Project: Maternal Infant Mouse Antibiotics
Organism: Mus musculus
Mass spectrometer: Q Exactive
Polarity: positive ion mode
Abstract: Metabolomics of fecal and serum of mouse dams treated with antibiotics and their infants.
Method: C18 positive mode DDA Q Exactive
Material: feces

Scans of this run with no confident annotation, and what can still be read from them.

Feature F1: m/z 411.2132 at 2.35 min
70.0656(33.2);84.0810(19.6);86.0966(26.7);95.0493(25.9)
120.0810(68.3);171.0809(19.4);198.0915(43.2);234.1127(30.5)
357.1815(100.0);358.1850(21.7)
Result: C20H31N2O7+; most likely C20H30N2O7 as [M+H]+. No structure assigned. This scan alone may not settle the call. Confidence 0.74.

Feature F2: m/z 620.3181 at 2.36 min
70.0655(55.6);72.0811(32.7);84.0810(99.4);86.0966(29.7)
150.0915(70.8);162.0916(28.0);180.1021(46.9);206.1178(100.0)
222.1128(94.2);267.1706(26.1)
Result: Formula candidates: C31H46N3O10+, score 0.45. Small ions: 150.0915 C9H12NO+, 84.0810 C5H10N+, 70.0655 C4H8N+. Possible markers: 84.0810 (lysine or pipecolate immonium), 70.0655 (proline immonium).

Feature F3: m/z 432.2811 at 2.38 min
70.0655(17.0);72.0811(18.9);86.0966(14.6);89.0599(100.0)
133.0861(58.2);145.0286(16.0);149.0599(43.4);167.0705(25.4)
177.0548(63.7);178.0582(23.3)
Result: Fragment formulas: 177.0548 C10H9O3+, 133.0861 C6H13O3+, 89.0599 C4H9O2+. Likely Nonaethylene glycol, OCCOCCOCCOCCOCCOCCOCCOCCOCCO (C18H38O10, [M+NH4]+). Likely class: Organooxygen compounds. Confidence 0.83.
Ranked candidates for C18H38O10 [M+NH4]+: 0.83 Nonaethylene glycol, OCCOCCOCCOCCOCCOCCOCCOCCOCCO | 0.17 something else

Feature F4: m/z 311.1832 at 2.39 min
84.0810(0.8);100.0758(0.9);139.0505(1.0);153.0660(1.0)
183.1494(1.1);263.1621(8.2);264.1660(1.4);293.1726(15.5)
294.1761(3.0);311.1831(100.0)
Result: Assigned ions: 293.1726 C15H26NaO4+, 263.1621 C14H24NaO3+. Tentative composition C15H28NaO5+. Confidence 0.58.

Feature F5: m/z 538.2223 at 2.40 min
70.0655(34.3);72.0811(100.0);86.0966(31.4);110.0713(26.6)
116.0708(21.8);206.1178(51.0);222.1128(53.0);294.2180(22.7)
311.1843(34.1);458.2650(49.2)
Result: Fragments: 458.2650 C25H36N3O5+, 222.1128 C12H16NO3+, 206.1178 C12H16NO2+, 86.0966 C5H12N+, 72.0811 C4H10N+, 70.0655 C4H8N+. C25H36N3O8S+; most likely C25H35N3O8S as [M+H]+. No structure assigned. Confidence 0.88.

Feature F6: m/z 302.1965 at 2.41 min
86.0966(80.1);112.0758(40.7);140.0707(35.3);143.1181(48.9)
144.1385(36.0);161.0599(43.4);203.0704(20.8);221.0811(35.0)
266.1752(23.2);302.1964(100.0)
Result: Tentative composition C15H28NO5+. This scan alone may not settle the call. Confidence 0.81.

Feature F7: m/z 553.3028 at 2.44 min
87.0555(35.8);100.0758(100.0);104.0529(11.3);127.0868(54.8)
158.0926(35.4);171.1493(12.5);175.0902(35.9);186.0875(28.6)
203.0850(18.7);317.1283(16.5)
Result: Fragment formulas: 127.0868 C6H11N2O+, 100.0758 C5H10NO+, 87.0555 C3H7N2O+. Tentative composition C30H41N4O6+. Confidence 0.50.

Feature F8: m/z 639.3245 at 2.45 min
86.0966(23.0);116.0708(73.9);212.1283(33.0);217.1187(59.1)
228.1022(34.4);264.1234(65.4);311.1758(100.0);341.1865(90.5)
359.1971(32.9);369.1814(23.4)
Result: C30H47N4O11+; most likely C30H46N4O11 as [M+H]+. No structure assigned. Confidence 0.90.
Ranked candidates for C30H46N4O11 [M+H]+: 0.11 CC(C)CC(NC(=O)C(Cc1ccccc1)NCC(=O)C(O)C(O)C(O)CO)C(=O)NC(C(=O)N1CCCC1C(=O)O)C(C)O (in silico) | 0.89 something else

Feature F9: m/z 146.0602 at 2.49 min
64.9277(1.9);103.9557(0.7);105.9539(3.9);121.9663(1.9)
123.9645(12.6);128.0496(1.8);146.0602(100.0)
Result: Tentative composition C9H8NO+.

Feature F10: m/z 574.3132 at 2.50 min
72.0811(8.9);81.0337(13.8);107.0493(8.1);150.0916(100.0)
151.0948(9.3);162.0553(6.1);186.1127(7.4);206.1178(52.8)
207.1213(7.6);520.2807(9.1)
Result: Formula candidates: C30H44N3O8+, score 0.76. Under C30H44N3O8+: fragments: 206.1178 C12H16NO2+, 150.0916 C9H12NO+, 81.0337 C5H5O+.

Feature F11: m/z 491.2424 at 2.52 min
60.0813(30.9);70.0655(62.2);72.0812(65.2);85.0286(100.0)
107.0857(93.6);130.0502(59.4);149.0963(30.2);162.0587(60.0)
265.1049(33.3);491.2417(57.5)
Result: Formula candidates: C22H39N2O8S+, score 0.34. Small ions: 107.0857 C8H11+, 85.0286 C4H5O2+, 72.0812 C4H10N+. Possible markers: 85.0286 (the acylcarnitine marker).

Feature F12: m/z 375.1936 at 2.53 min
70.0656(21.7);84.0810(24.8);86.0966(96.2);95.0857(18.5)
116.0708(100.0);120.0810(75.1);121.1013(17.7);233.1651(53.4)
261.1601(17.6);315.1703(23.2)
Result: Fragment formulas: 233.1651 C14H21N2O+, 120.0810 C8H10N+, 116.0708 C5H10NO2+, 86.0966 C5H12N+. Tentative composition C20H27N2O5+. Confidence 0.77.

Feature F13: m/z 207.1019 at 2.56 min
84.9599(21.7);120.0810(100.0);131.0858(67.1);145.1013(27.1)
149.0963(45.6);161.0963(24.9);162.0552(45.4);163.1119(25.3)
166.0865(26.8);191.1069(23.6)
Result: Losses from the precursor: CO2 to 163.1119, CH2O2 to 161.0963. Small ions: 149.0963 C10H13O+, 145.1013 C11H13+, 131.0858 C10H11+.

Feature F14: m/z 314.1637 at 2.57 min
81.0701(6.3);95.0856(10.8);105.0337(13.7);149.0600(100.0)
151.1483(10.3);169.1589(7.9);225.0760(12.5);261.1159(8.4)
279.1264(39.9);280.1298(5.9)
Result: Losses from the precursor: H2O + NH3 to 279.1264. Small ions: 169.1589 C11H21O+, 151.1483 C11H19+, 95.0856 C7H11+.

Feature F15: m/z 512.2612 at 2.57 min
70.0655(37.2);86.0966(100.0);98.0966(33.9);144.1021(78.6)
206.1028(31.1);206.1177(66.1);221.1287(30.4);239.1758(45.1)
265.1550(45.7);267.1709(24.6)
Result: Formula candidates: C24H38N3O9+, score 0.58. Top candidate: [M+H]+ of C24H37N3O9. Small ions: 144.1021 C7H14NO2+, 86.0966 C5H12N+, 70.0655 C4H8N+. Possible markers: 86.0966 (leucine or isoleucine immonium), 70.0655 (proline immonium).

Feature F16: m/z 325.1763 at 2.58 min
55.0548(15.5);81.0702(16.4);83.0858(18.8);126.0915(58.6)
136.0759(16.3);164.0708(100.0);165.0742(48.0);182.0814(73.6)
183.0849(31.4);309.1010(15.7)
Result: Tentative composition C16H25N2O5+. Another ion of the same compound would help confirm this. Confidence 0.56.

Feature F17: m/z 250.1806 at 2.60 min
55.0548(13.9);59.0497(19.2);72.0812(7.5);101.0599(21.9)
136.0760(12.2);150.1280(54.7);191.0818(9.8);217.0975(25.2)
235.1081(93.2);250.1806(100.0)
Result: Fragment formulas: 150.1280 C10H16N+, 101.0599 C5H9O2+, 59.0497 C3H7O+, 55.0548 C4H7+. Tentative composition C15H24NO2+.

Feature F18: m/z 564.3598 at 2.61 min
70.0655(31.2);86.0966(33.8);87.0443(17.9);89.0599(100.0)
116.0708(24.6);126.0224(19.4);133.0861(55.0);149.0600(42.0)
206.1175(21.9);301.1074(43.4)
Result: Assigned ions: 206.1175 C12H16NO2+, 149.0600 C9H9O2+, 133.0861 C6H13O3+, 89.0599 C4H9O2+, 87.0443 C4H7O2+. Tentative composition C24H54NO13+. Confidence 0.74.

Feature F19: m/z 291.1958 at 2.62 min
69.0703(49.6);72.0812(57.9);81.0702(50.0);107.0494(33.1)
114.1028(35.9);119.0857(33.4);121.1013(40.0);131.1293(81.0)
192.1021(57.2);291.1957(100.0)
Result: Small ions: 131.1293 C5H15N4+, 81.0702 C6H9+, 72.0812 C4H10N+.

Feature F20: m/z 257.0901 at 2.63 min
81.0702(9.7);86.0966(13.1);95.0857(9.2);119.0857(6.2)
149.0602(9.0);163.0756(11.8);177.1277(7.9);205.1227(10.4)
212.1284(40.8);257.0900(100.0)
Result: Composition C12H14N2NaO3+; not identified further. Another ion of the same compound would help confirm this.

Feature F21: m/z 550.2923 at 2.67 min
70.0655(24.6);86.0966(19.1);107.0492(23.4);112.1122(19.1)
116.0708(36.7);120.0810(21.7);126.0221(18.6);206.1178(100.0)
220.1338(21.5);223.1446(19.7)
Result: Formula candidates: C31H40N3O6+, score 0.15. Small ions: 116.0708 C5H10NO2+, 107.0492 C7H7O+, 70.0655 C4H8N+. Possible markers: 70.0655 (proline immonium).

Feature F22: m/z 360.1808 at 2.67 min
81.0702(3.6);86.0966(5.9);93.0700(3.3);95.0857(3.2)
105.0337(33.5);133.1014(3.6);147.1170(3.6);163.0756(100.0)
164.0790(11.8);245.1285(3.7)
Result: Fragments: 163.0756 C10H11O2+, 105.0337 C7H5O+. Tentatively Di(propylene glycol) dibenzoate, CC(COCC(C)OC(=O)c1ccccc1)OC(=O)c1ccccc1 (C20H22O5, [M+NH4]+). Likely class: Benzene and substituted derivatives. Confidence 0.60.
Ranked candidates for C20H22O5 [M+NH4]+: 0.60 Di(propylene glycol) dibenzoate, CC(COCC(C)OC(=O)c1ccccc1)OC(=O)c1ccccc1 | 0.14 2-(2-benzoyloxypropoxy)propyl benzoate, CC(COC(=O)c1ccccc1)OCC(C)OC(=O)c1ccccc1 | 0.06 2-(1-benzoyloxypropan-2-yloxy)propyl benzoate, CC(COC(=O)c1ccccc1)OC(C)COC(=O)c1ccccc1 | 0.04 3-(3-benzoyloxypropoxy)propyl benzoate, O=C(OCCCOCCCOC(=O)c1ccccc1)c1ccccc1 | 0.16 something else

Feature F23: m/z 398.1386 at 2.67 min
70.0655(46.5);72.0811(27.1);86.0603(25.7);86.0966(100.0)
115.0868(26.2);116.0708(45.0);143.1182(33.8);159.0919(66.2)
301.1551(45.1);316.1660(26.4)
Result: Peaks explained: 159.0919 C10H11N2+, 86.0966 C5H12N+, 70.0655 C4H8N+. Tentative composition C17H24N3O6S+. Confidence 0.50.

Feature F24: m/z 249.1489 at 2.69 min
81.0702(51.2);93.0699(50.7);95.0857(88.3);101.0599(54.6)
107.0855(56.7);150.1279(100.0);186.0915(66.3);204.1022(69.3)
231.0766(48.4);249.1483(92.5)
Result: Main product ions: 107.0855 C8H11+, 101.0599 C5H9O2+, 95.0857 C7H11+, 81.0702 C6H9+. C15H21O3+; most likely C15H20O3 as [M+H]+. No structure assigned. Confidence 0.88.

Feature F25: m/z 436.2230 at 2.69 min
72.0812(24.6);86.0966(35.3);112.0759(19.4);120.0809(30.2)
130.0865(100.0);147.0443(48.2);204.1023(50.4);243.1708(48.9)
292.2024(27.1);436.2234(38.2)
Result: Tentative composition C25H30N3O4+. This scan alone may not settle the call. Confidence 0.75.

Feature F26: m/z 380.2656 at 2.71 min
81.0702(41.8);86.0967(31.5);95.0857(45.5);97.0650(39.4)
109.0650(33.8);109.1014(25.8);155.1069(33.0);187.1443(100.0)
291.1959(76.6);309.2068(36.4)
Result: Fragments: 291.1959 C18H27O3+, 95.0857 C7H11+. Tentative composition C18H38NO7+. Confidence 0.78.

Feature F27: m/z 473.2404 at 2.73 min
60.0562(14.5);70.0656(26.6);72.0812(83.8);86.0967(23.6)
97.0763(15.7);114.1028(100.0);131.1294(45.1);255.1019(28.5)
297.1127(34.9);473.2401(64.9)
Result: C24H33N4O6+; most likely C24H32N4O6 as [M+H]+. No structure assigned. This scan alone may not settle the call. Confidence 0.88.

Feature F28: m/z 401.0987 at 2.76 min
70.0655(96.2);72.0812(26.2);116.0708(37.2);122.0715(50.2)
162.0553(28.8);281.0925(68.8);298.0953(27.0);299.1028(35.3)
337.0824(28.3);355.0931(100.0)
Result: Formula candidates: C19H17N2O8+, score 0.90. Top candidate: [M+H]+ of C19H16N2O8. Losses from the precursor: CH2O2 to 355.0931, CH2O2 + H2O to 337.0824. Small ions: 116.0708 C5H10NO2+, 70.0655 C4H8N+. Possible markers: 70.0655 (proline immonium).

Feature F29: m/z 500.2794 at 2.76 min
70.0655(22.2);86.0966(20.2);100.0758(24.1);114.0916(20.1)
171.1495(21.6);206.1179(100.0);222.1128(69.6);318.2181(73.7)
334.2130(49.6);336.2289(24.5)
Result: Formula candidates: C24H42N3O6S+, score 0.50. Top candidate: [M+H]+ of C24H41N3O6S. Under C24H42N3O6S+: fragments: 318.2181 C18H28N3O2+, 222.1128 C12H16NO3+, 206.1179 C12H16NO2+.

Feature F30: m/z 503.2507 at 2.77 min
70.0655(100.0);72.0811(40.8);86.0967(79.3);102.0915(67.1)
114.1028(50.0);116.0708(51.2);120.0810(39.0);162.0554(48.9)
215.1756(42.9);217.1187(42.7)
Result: Tentative composition C25H35N4O7+. Confidence 0.65.

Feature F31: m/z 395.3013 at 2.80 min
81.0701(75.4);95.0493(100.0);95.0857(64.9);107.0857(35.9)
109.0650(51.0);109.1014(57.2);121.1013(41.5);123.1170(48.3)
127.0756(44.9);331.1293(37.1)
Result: Small ions: 95.0857 C7H11+, 95.0493 C6H7O+, 81.0701 C6H9+.

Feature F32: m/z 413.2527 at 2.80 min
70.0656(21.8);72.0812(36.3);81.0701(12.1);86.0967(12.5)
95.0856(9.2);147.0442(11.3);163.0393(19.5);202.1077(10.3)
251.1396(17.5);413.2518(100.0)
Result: Formula candidates: C21H34N4NaO3+, score 0.11. Small ions: 86.0967 C5H12N+, 72.0812 C4H10N+, 70.0656 C4H8N+. Possible markers: 86.0967 (leucine or isoleucine immonium), 70.0656 (proline immonium).

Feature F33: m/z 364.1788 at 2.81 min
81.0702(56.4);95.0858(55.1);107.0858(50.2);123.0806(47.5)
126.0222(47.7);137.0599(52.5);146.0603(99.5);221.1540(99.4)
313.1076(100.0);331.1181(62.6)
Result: C16H30NO6S+; most likely C16H29NO6S as [M+H]+. No structure assigned. This scan alone may not settle the call. Confidence 0.85.
Ranked candidates for C16H29NO6S [M+H]+: 0.12 CCCCCC(=O)CCC(=O)CCCCC(=O)NCCS(=O)(=O)O (in silico) | 0.03 CCCCCC(=O)CCCC(=O)CCCC(=O)NCCS(=O)(=O)O (in silico) | 0.85 something else

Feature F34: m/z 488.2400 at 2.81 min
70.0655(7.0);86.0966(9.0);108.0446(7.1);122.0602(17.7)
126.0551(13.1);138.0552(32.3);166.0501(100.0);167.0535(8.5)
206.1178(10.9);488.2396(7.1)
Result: Formula candidates: C25H34N3O7+, score 0.46. Small ions: 138.0552 C7H8NO2+, 126.0551 C6H8NO2+, 122.0602 C7H8NO+.
